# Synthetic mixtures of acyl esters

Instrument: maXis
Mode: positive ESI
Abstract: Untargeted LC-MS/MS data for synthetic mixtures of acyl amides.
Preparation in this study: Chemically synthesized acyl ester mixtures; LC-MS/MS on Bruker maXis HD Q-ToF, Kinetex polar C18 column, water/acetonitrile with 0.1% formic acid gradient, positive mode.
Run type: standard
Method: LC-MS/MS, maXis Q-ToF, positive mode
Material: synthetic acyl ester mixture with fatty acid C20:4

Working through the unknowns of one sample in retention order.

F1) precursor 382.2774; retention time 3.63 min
145.1013 591
147.1160 999 C11H15+
157.0998 607
161.1310 588
171.1167 521 C13H15+
185.1312 724 C14H17+
203.1793 716 C15H23+
245.2258 563 C18H29+
269.2261 525 C20H29+
287.2370 562 C20H31O+
Call: Best ion formula, uncertain: C22H40NO2S+.

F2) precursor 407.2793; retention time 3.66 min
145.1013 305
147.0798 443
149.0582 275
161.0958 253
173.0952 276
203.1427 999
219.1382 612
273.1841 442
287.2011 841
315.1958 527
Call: No formula scored well. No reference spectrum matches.

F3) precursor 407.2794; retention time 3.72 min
145.0999 161
147.0799 395 C10H11O+
157.1007 272
161.0958 171 C11H13O+
203.1430 999 C14H19O+
219.1372 616 C14H19O2+
273.1845 285 C18H25O2+
287.2000 698 C19H27O2+
288.2034 210
315.1956 539
Call: Best ion formula, uncertain: C24H39O5+.

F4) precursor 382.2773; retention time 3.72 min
145.1003 694
147.1160 999 C11H15+
161.1325 742
171.1162 710 C13H15+
175.1477 590 C13H19+
185.1321 574 C14H17+
189.1632 638 C14H21+
203.1791 890 C15H23+
269.2265 656 C20H29+
287.2359 621 C20H31O+
Call: Best ion formula, uncertain: C22H40NO2S+.

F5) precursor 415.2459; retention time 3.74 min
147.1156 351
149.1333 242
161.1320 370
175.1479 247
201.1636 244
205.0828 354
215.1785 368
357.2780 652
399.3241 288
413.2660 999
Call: Small ions: 147.1156 C11H15+. No formula scored well. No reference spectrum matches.

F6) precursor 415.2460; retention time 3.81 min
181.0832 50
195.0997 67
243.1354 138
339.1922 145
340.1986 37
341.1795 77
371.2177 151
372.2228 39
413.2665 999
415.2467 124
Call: Best ion formula, uncertain: C23H36NaO5+.

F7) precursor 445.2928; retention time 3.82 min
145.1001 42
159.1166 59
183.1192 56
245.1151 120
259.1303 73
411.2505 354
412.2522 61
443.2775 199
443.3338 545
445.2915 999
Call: No formula scored well. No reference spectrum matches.

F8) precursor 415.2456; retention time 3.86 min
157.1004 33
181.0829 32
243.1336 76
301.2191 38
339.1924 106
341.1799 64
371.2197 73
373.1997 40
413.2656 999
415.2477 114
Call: Best ion formula, uncertain: C23H36NaO5+. Some main peaks are unassigned, so the spectrum may be mixed.

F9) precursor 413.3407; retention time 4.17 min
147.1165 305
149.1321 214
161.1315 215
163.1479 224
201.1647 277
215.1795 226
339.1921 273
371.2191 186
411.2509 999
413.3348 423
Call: C28H45O2+; most likely C28H44O2 as [M+H]+. No structure assigned.

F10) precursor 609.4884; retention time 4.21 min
147.1163 317 C11H15+
161.0958 227 C11H13O+
161.1321 219
177.1633 209 C13H21+
207.1377 254 C13H19O2+
221.1537 386 C14H21O2+
287.2370 248 C20H31O+
305.2477 999 C20H33O2+
306.2513 231
609.4877 223 precursor
Call: Best ion formula, uncertain: C40H65O4+.

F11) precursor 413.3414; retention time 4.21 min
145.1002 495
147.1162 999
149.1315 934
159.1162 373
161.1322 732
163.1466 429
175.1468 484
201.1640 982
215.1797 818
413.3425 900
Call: Small ions: 147.1162 C11H15+. No formula scored well. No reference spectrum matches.

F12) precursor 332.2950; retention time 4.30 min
145.1005 596
147.1159 999 C11H15+
157.1008 353
159.1157 394
161.1323 552
171.1160 459 C13H15+
175.1477 397 C13H19+
245.2249 505 C18H29+
287.2364 304 C20H31O+
332.2959 322 precursor
Call: A weak lead: FA 20:4 amide of dimethylamine, C22H37NO, [M+H]+.

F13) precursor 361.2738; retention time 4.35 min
145.1008 999
155.0850 644 C12H11+
157.1013 419
159.1162 396
169.1013 763 C13H13+
171.1162 363 C13H15+
185.1320 387 C14H17+
187.1118 479 C13H15O+
205.1215 362 C13H17O2+
301.2151 344 C20H29O2+
Call: C23H37O3+; most likely C23H36O3 as [M+H]+. No structure assigned.

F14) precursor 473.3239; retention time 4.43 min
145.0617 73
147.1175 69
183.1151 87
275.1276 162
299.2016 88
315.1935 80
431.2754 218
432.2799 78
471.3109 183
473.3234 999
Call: Precursor loses C3H6 to 431.2754. No formula scored well. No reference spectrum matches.

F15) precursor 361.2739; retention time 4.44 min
145.1005 671
151.1106 999 C10H15O+
157.1004 576
161.0959 397 C11H13O+
169.1003 768 C13H13+
171.1150 338
183.1160 345 C14H15+
185.1302 337
187.1105 512 C13H15O+
217.1580 419 C15H21O+
Call: A weak lead: FA 20:5;O ester of isopropanol, C23H36O3, [M+H]+.

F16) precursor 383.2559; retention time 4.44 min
145.1017 38
147.1193 28
155.0876 29
175.1492 23
303.2314 35 C20H31O2+
341.2081 196 C20H30NaO3+
342.2088 60
343.2174 24
344.2603 42
383.2562 999 precursor
Call: C23H36NaO3+; most likely C23H36O3 as [M+Na]+. No structure assigned.

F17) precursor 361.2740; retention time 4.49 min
145.1001 671
147.0794 333 C10H11O+
151.1111 999 C10H15O+
157.1008 579
161.0949 486 C11H13O+
169.1009 579 C13H13+
171.1163 302 C13H15+
185.1317 382 C14H17+
187.1109 444 C13H15O+
217.1570 405 C15H21O+
Call: A weak lead: FA 20:5;O ester of isopropanol, C23H36O3, [M+H]+.

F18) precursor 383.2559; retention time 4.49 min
145.1012 27
169.0965 21
173.0921 16 C10H14NaO+
201.1263 18 C14H17O+
285.2188 26 C18H30NaO+
303.2316 27 C20H31O2+
341.2075 259 C20H30NaO3+
342.2112 59
344.2596 84
383.2558 999 precursor
Call: C23H36NaO3+; most likely C23H36O3 as [M+Na]+. No structure assigned.

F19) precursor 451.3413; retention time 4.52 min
149.0950 179 C10H13O+
149.1322 97
151.1093 131
159.0783 115
161.0954 999 C11H13O+
162.0992 135
173.0941 107
179.1042 130
415.3182 92 C27H43O3+
451.3393 550 precursor
Call: Best ion formula, uncertain: C27H47O5+.
Structure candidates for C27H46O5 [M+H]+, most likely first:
- CC(C)CCCC(C)C1CCC(C2=CC(O)C3(O)CC(O)CCC3(C)C2=O)C1(C)CCO, p=14%
- CC(C)C(=O)CCC(C)C1CCC2C3CC(O)C4(O)CC(O)CCC4(CO)C3CCC12C, p=3%
- something else, p=83%

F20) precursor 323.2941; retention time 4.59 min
147.1157 999 C11H15+
149.1302 470
161.1319 662
163.1479 292 C12H19+
165.1261 242 C11H17O+
175.1462 318
189.1618 326
193.1588 205 C13H21O+
245.2262 531 C18H29+
263.2381 403
Call: A weak lead: FA 18:2 ester of isopropanol, C21H38O2, [M+H]+.

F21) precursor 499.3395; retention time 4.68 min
147.0797 124 C10H11O+
165.0907 212 C10H13O2+
193.0856 499 C11H13O3+
211.0982 66
219.0993 153 C11H16NaO3+
327.1932 55 C19H28NaO3+
341.2104 226
342.2147 76
497.3250 164
499.3394 999 precursor
Call: Best ion formula, uncertain: C29H48NaO5+. This ion alone may not settle the call.

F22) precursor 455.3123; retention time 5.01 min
157.1021 51
171.1153 46 C13H15+
229.1189 99 C13H18NaO2+
230.1291 46 C15H18O2+•
339.1919 83 C20H28NaO3+
377.3013 65
383.2565 51
413.2654 250 C24H38NaO4+
453.3062 55
455.3127 999
Call: Best ion formula, uncertain: C27H44NaO4+.
Structure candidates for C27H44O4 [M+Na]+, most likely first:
- Calcitetrol, C=C1C(=CC=C2CCCC3(C)C2CCC3C(C)CCC(O)C(C)(C)O)CC(O)CC1O, p=25%
- something else, p=75%

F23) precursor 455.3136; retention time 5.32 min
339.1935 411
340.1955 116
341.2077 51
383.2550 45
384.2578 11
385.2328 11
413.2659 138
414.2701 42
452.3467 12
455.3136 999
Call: C27H44NaO4+; most likely C27H44O4 as [M+Na]+. No structure assigned.

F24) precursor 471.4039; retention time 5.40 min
149.1306 180
153.1266 999 C10H17O+
154.1317 124
171.1366 436 C10H19O2+
177.1608 111
205.0825 232
247.2394 175
265.2509 377 C18H33O+
299.2021 156
469.3370 326
Call: C28H55O5+; most likely C28H54O5 as [M+H]+. No structure assigned. Class: Fatty Acyls.

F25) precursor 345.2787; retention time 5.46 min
145.1008 613
147.1158 667 C11H15+
149.0948 324 C10H13O+
159.1160 422
161.1323 672
173.1323 415 C13H17+
175.1476 448 C13H19+
187.1485 268
303.2320 999 C20H31O2+
304.2344 267
Call: A weak lead: FA 20:5 ester of isopropanol, C23H36O2, [M+H]+.

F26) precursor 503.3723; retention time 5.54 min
147.0805 178 C10H11O+
147.1175 182
149.1306 163
161.0960 280 C11H13O+
175.1469 162 C13H19+
397.2714 175
469.3295 999 C30H45O4+
470.3307 224
501.3577 354
503.3677 180 precursor
Call: Best ion formula, uncertain: C31H51O5+.

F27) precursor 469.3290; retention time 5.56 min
147.0809 32 C10H11O+
157.1021 25
165.0887 34 C8H14NaO2+
183.1023 40
217.1545 24
327.2282 111 C20H32NaO2+
328.2302 24
355.2565 27
466.3725 24
469.3284 999 precursor
Call: [M+Na]+ of C28H46O4; a weak lead is CCCCCC=CCC=CCC=CCC=CCCCC(=O)OC(CCCCC)CC(=O)O or something close to it.
Structure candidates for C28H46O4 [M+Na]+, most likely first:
- CCCCCC=CCC=CCC=CCC=CCCCC(=O)OC(CCCCC)CC(=O)O, p=36%
- CCC=CCC=CCC=CCC=CCCCCCCC(=O)OC(CCC)CCCC(=O)O, p=3%
- something else, p=61%

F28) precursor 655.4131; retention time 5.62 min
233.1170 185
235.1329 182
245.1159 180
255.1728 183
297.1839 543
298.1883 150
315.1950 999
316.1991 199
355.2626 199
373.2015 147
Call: No formula scored well. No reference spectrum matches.

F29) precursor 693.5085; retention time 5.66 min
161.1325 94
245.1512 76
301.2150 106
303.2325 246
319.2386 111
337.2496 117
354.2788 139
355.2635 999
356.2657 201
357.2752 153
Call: No formula scored well. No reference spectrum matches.

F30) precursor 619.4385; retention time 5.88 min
145.1007 372
157.1000 403
159.1158 323
169.0996 277 C13H13+
171.1159 331 C13H15+
299.1996 483 C20H27O2+
315.1959 649
317.2115 550
477.9893 324
540.0075 999
Call: Best ion formula, uncertain: C40H59O5+. This scan alone may not settle the call.

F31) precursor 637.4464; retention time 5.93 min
157.1007 447
175.1114 610 C12H15O+
199.1112 369 C14H15O+
201.0911 220 C13H13O2+
217.1217 526 C14H17O2+
231.1375 225 C15H19O2+
255.1729 293 C18H23O+
297.1845 430 C20H25O2+
315.1952 999 C20H27O3+
333.2065 605
Call: Best ion formula, uncertain: C40H61O6+.

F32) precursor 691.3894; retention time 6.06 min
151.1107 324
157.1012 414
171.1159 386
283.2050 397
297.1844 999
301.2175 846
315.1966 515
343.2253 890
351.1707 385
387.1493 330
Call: Small ions: 171.1159 C13H15+. No formula scored well. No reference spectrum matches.

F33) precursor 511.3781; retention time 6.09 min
147.1168 50 C11H15+
165.1264 109 C11H17O+
179.1424 503 C12H19O+
180.1460 69
189.1263 121 C13H17O+
203.1787 40
207.1374 999 C13H19O2+
208.1409 147
225.1481 779 C13H21O3+
226.1513 119
Call: Best ion formula, uncertain: C33H51O4+.

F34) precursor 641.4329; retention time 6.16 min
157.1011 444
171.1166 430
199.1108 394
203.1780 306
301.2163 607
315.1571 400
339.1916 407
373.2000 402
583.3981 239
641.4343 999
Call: Small ions: 171.1166 C13H15+. No formula scored well. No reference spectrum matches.
